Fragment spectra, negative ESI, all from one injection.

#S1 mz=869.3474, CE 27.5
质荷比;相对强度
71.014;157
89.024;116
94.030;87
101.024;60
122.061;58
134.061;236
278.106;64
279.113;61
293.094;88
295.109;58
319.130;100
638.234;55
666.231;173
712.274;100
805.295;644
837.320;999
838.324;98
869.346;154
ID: Precursor loses CH4O to 837.320. Low-mass fragments fit 122.061 C7H8NO-, 101.024 C4H5O3-, 94.030 C5H4NO-, 89.024 C3H5O3-, 71.014 C3H3O2-. Formula: undetermined. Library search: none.

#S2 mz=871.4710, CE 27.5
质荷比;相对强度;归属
71.014;19;
73.029;10;
85.030;15;
87.009;10;
101.025;17;
113.025;14;
165.019;41;C8H5O4-
169.014;17;
180.043;23;
181.050;12;
195.066;25;
209.119;11;
225.077;19;
300.999;14;
487.344;12;
649.396;999;C36H57O10-
650.400;60;
691.406;16;
ID: [M+CH3COO]- of C42H68O15; probably 3-Glu-28-Glu-Bayogenin (NMR), CC1(C)CCC2(C(=O)OC3OC(CO)C(O)C(O)C3O)CCC3(C)C(=CCC4C5(C)CC(O)C(OC6OC(CO)C(O)C(O)C6O)C(C)(CO)C5CCC43C)C2C1 or a near isomer. Class: Prenol lipids.
Structure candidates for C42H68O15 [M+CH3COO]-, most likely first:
- 13% 3-Glu-28-Glu-Bayogenin (NMR), CC1(C)CCC2(C(=O)OC3OC(CO)C(O)C(O)C3O)CCC3(C)C(=CCC4C5(C)CC(O)C(OC6OC(CO)C(O)C(O)C6O)C(C)(CO)C5CCC43C)C2C1
- 87% not listed

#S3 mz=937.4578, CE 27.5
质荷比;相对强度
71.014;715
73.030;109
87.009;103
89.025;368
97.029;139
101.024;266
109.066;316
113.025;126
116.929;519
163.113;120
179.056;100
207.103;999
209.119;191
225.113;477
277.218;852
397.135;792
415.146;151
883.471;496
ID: Low-mass fragments fit 113.025 C5H5O3-, 109.066 C7H9O-, 101.024 C4H5O3-, 97.029 C5H5O2-, 89.025 C3H5O3-, 87.009 C3H3O3-, 73.030 C3H5O2-, 71.014 C3H3O2-. Possible markers: 89.025 (lactate). Formula: undetermined. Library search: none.

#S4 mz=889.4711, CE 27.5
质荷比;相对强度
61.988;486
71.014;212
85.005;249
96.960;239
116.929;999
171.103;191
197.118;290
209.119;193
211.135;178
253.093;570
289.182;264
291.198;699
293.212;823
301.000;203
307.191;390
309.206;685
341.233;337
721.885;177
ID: Low-mass fragments fit 171.103 C9H15O3-, 71.014 C3H3O2-. Formula: undetermined. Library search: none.

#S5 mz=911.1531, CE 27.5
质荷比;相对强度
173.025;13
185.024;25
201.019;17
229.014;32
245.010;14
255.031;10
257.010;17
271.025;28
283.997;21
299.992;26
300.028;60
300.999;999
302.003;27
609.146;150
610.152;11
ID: Best ion formula, uncertain: C41H35O24-.

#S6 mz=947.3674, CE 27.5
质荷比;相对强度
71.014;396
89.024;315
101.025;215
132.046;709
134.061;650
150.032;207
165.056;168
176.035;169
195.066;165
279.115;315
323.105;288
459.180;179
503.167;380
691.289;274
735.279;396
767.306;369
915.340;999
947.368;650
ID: Precursor loses CH4O to 915.340, C6H12O6 to 767.306. Low-mass fragments fit 101.025 C4H5O3-, 89.024 C3H5O3-, 71.014 C3H3O2-. Possible markers: 89.024 (lactate). Formula: undetermined. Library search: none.

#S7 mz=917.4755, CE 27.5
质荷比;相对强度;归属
71.014;703;C3H3O2-
73.030;75;C3H5O2-
85.030;87;C4H5O2-
89.024;189;C3H5O3-
101.025;140;C4H5O3-
113.025;91;C5H5O3-
125.024;76;C6H5O3-
171.103;299;C9H15O3-
195.139;85;C12H19O2-
201.113;233;C10H17O4-
207.103;169;C12H15O3-
209.118;189;C12H17O3-
225.113;300;C12H17O4-
275.202;75;C18H27O2-
291.197;111;C18H27O3-
293.213;999;C18H29O3-
397.136;324;C15H25O12-
415.147;125;C15H27O13-
ID: Best ion formula, uncertain: C45H73O19-.

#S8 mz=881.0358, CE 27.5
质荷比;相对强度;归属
79.957;43;
96.960;999;HO4S-
104.973;16;
125.024;27;
137.174;17;
275.020;102;C13H7O7-
300.999;192;
497.525;18;
595.969;19;
626.756;17;
660.674;20;
783.072;125;C34H23O22- (loss of H2O4S)
ID: Best ion formula, uncertain: C34H25O26S-. Class: Tannins.

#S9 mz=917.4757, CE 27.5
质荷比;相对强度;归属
71.014;184;C3H3O2-
83.050;79;C5H7O-
89.025;147;C3H5O3-
96.960;57;
101.025;114;C4H5O3-
111.082;69;C7H11O-
113.025;62;C5H5O3-
125.025;60;C6H5O3-
163.113;58;C11H15O-
197.118;325;C11H17O3-
209.118;999;C12H17O3-
211.134;56;C12H19O3-
227.129;151;C12H19O4-
235.082;53;C9H15O7-
291.197;181;C18H27O3-
309.207;757;C18H29O4-
397.135;386;C15H25O12-
415.145;147;C15H27O13-
ID: Best ion formula, uncertain: C45H73O19-.

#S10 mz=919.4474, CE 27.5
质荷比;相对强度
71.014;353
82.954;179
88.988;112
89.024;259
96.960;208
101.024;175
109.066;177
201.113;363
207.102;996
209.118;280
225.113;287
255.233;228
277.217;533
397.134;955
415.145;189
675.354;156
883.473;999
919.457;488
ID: Precursor loses HCl to 883.473. Low-mass fragments fit 101.024 C4H5O3-, 89.024 C3H5O3-, 71.014 C3H3O2-. Possible markers: 89.024 (lactate). Formula: undetermined. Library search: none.

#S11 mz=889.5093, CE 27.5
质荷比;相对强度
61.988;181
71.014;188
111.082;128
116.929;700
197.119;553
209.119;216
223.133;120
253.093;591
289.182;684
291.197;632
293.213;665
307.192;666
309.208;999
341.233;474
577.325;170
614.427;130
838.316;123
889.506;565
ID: Low-mass fragments fit 111.082 C7H11O-, 71.014 C3H3O2-. Formula: undetermined. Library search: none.

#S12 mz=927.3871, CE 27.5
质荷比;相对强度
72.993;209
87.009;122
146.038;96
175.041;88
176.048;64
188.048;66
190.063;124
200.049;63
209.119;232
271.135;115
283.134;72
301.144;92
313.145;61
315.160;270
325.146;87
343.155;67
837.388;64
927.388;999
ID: Low-mass fragments fit 87.009 C3H3O3-, 72.993 C2HO3-. Formula: undetermined. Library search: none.

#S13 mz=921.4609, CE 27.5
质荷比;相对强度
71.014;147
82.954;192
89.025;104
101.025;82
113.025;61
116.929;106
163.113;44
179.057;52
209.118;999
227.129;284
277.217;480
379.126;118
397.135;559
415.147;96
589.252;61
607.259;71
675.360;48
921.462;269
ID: Low-mass fragments fit 113.025 C5H5O3-, 101.025 C4H5O3-, 89.025 C3H5O3-, 71.014 C3H3O2-. Formula: undetermined. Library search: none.

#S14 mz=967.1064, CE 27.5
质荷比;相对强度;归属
125.025;59;C6H5O3-
185.024;56;
191.035;48;C10H7O4-
201.019;82;
203.036;93;C11H7O4-
229.014;185;
231.030;64;C12H7O5-
245.009;67;
249.040;105;C12H9O6-
257.009;161;
258.018;58;
275.020;560;C13H7O7-
299.992;73;
300.999;999;
302.002;53;
633.074;56;C27H21O18-
935.081;228;C41H27O26- (loss of CH4O)
967.106;132;C42H31O27- (precursor)
ID: [M-H]- of C42H32O27; a weak lead is O=COCC1C(=O)OC2C3COC(=O)c4cc(O)c(O)c(O)c4-c4c(cc(O)c(O)c4O)C(=O)COC2C(OC(=O)c2cc(O)c(O)c4c2C1C(O)C(=O)O4)C(OC(=O)c1cc(O)c(O)c(O)c1)O3 or something close to it. Class: Tannins.

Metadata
Study organism: Stachyurus yunnanensis
MS platform: Q Exactive
Project: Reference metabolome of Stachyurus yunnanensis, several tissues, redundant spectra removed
